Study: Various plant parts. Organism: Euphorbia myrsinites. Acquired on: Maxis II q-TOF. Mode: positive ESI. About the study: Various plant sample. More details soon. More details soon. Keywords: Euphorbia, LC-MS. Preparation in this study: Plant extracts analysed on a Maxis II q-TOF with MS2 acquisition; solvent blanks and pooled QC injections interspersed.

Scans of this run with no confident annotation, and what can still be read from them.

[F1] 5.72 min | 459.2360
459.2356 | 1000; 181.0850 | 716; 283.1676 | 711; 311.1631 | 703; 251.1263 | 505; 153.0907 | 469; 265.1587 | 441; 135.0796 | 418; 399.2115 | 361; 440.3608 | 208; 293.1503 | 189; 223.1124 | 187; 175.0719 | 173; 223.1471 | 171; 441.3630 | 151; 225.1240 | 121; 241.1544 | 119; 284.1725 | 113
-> Tentative composition C26H35O7+.

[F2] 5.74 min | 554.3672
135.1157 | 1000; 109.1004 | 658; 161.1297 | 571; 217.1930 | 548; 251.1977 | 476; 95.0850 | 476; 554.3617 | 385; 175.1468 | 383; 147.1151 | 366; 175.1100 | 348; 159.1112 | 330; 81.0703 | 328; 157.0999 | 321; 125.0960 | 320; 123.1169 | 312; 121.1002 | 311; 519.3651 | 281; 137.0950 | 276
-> Ion C30H52NO8+, likely [M+NH4]+ of C30H48O8; structure open. A better scan would help confirm this.
Structure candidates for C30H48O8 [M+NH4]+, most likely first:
  0.14 Pladienolide B, CCC(O)C(C)C1OC1CC(C)C=CC=C(C)C1OC(=O)CC(O)CCC(C)(O)C(OC(C)=O)C=CC1C
  0.86 none of these

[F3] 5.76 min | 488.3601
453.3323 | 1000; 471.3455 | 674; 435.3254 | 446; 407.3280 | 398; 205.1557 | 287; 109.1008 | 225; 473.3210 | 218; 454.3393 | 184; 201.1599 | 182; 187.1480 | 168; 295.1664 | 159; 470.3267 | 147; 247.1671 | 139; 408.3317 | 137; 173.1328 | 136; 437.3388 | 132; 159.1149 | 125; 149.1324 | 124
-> Fragments with one fitting formula: 109.1008 C8H13+.
